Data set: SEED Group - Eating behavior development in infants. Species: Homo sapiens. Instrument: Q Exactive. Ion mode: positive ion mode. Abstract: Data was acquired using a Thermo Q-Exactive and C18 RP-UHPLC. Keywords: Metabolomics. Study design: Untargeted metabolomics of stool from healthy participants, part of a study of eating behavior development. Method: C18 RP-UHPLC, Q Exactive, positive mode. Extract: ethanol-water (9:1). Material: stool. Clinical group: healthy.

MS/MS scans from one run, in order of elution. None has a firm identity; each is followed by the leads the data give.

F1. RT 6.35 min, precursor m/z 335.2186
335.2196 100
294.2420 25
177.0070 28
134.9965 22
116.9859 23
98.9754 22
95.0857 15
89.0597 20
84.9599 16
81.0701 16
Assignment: Composition C18H32NaO4+; not identified further. This ion alone may not settle the call.
Peaks: 335.2196 precursor | 95.0857 C7H11+ | 81.0701 C6H9+

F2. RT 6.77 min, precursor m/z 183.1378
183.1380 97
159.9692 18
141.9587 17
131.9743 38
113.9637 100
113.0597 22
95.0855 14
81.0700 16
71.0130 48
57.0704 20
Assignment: C11H19O2+; most likely C11H18O2 as [M+H]+. No structure assigned.

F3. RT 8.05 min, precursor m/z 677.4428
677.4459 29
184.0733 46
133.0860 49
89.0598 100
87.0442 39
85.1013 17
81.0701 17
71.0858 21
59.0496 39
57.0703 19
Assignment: Small ions: 89.0598 C4H9O2+, 87.0442 C4H7O2+, 85.1013 C6H13+, 81.0701 C6H9+, 71.0858 C5H11+, 59.0496 C3H7O+, 57.0703 C4H9+.

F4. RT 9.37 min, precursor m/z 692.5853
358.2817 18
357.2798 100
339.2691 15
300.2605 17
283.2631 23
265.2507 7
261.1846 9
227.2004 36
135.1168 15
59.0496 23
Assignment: C42H78NO6+; most likely C42H74O6 as [M+NH4]+. No structure assigned.
Structure candidates for C42H74O6 [M+NH4]+, most likely first: CCCCCCCCCCCCCCCCCC(=O)OC1CCC2(C)C(C1)CC(O)C1C2CC(O)C2(C)C(C(C)CCC(=O)O)CCC12: 0.07 | CCCCCCC(O)CCCCCCCCCCC(=O)OC1CCC2(C)C(CCC3C2CC(O)C2(C)C(C(C)CCC(=O)O)CCC32)C1 (in silico): 0.04 | CCCCCCC(O)CCCCCCCCCCC(=O)OC1CCC2(C)C(C1)CC(O)C1C2CCC2(C)C(C(C)CCC(=O)O)CCC12 (in silico): 0.04 | none of these: 0.85
Peaks: 357.2798 C24H37O2+ | 339.2691 C24H35O+ | 283.2631 C18H35O2+ | 261.1846 C17H25O2+ | 227.2004 C14H27O2+ | 135.1168 C10H15+ | 59.0496 C3H7O+
